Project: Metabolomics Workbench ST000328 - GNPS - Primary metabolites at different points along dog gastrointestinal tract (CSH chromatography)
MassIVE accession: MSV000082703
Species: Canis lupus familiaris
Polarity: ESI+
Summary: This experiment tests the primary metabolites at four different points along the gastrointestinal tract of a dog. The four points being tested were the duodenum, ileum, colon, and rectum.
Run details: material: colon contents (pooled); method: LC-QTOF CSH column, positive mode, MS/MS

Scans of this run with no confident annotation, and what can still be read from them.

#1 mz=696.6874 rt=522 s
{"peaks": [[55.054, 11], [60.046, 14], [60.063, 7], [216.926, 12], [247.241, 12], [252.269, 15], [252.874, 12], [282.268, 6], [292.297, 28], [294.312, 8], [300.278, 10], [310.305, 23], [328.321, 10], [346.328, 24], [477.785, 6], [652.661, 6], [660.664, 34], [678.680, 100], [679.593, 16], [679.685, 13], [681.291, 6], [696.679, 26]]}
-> Losses from the precursor: 2 H2O to 660.664. Low-mass fragments fit 55.054 C4H7+.

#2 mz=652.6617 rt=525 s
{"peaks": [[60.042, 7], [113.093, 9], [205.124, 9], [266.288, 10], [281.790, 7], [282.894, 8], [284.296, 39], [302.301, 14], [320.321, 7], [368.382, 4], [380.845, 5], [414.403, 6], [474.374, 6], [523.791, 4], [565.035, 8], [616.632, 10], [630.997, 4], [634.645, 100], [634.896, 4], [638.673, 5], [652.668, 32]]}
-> Tentative formulas, best first: C42H86NO3+ (score 0.20, explains 29%). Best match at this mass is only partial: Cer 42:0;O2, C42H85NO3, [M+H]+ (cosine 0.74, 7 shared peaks).

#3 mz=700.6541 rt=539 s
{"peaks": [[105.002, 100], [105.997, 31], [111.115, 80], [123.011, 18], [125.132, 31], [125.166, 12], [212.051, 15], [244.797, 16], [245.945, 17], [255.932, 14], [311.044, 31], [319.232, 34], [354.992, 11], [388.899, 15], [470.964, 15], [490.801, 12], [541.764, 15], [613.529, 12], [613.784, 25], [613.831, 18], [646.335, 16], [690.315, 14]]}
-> Ion formula probably C44H87NNaO3+. Another ion of the same compound would help confirm this.

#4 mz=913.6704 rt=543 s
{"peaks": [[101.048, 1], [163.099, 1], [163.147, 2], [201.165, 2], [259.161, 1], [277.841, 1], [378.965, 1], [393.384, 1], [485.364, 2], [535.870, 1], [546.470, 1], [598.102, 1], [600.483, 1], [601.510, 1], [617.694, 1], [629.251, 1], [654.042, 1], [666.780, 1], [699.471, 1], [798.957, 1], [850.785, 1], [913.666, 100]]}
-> Ion formula C57H94KO6+; adduct and structure open. Another ion of the same compound would help confirm this.

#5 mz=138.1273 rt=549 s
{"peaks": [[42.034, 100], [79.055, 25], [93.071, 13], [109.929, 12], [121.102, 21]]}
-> Ion formula probably C9H16N+.
Peak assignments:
  42.034 = C2H4N+ loss of C7H12
  79.055 = C6H7+ loss of C3H9N

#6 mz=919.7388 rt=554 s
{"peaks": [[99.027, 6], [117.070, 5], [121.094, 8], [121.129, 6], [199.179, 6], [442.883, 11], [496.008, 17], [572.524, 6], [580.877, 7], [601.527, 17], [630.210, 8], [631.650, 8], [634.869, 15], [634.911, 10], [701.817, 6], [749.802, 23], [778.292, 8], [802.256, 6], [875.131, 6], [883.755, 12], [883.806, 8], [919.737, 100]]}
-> Losses from the precursor: HCl to 883.755. Low-mass fragments fit 117.070 C9H9+.

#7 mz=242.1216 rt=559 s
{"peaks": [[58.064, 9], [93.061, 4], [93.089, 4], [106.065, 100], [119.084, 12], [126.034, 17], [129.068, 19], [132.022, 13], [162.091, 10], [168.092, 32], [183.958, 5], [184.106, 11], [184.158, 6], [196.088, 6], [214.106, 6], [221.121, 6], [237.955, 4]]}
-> Likely formula C12H19NO2S ([M+H]+, ion C12H20NO2S+). A better scan would help confirm this.
Peak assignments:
  106.065 = C7H8N+ loss of C5H12O2S
  162.091 = C10H12NO+ loss of C2H8OS

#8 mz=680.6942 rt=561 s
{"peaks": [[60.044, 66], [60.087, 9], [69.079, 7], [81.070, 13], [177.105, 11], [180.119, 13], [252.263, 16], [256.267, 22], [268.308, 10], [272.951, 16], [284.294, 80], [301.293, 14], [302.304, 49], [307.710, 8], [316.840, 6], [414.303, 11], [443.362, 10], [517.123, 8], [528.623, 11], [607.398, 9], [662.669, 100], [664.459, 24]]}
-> Ion formula probably C44H90NO3+.

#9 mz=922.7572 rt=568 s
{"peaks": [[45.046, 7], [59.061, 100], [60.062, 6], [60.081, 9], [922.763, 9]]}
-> Low-mass fragments fit 60.081 C3H10N+, 59.061 C2H7N2+.

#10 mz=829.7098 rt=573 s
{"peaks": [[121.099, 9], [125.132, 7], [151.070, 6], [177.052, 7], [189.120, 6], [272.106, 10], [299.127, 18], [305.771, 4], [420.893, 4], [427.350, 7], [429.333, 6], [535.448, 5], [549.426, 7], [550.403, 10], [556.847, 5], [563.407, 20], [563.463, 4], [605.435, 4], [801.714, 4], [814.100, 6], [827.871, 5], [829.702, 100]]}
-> Losses from the precursor: CO to 801.714. Low-mass fragments fit 125.132 C9H17+.

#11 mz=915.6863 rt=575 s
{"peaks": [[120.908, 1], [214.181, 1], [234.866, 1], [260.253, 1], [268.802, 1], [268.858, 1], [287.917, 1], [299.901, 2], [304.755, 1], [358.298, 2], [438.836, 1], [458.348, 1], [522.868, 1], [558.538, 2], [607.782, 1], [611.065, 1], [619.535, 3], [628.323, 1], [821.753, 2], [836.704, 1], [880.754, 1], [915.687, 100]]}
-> Ion formula C57H96KO6+; adduct and structure open. Another ion of the same compound would help confirm this.

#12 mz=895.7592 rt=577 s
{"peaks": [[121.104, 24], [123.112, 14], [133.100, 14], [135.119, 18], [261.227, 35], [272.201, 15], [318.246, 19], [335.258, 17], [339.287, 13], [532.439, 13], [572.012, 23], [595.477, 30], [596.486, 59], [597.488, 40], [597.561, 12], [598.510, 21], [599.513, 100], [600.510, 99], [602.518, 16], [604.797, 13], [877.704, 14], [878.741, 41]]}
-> Ion formula probably C57H100NO6+. What was isolated is the M+1 isotope of that ion.

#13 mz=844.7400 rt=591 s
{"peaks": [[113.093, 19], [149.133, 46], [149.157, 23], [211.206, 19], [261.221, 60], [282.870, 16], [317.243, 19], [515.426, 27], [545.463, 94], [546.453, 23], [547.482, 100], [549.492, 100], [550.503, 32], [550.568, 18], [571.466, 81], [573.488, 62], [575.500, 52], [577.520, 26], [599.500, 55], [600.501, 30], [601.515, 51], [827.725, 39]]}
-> Ion formula C53H98NO6+; adduct and structure open. Class: Glycerolipids.
Peak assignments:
  211.206 = C14H27O+
  261.221 = C18H29O+
  546.453 = C34H60NO4+
  573.488 = C37H65O4+
  575.500 = C37H67O4+
  577.520 = C37H69O4+
  599.500 = C39H67O4+
  600.501 = C38H66NO4+
  601.515 = C39H69O4+

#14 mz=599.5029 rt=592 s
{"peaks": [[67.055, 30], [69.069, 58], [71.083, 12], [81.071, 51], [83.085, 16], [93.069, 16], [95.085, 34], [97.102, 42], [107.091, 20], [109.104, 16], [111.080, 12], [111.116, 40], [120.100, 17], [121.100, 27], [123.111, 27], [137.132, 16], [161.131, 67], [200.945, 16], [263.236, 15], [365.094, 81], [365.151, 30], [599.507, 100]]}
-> Low-mass fragments fit 137.132 C10H17+, 111.116 C8H15+, 95.085 C7H11+, 93.069 C7H9+, 83.085 C6H11+, 69.069 C5H9+, 67.055 C5H7+.

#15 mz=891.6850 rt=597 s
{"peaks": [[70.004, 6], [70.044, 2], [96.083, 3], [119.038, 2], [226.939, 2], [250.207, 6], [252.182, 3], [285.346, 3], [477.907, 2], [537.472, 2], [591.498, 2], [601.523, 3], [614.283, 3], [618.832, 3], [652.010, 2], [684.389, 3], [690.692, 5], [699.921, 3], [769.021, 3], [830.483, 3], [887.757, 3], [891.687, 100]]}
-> Ion formula C55H96KO6+; adduct and structure open. Another ion of the same compound would help confirm this.
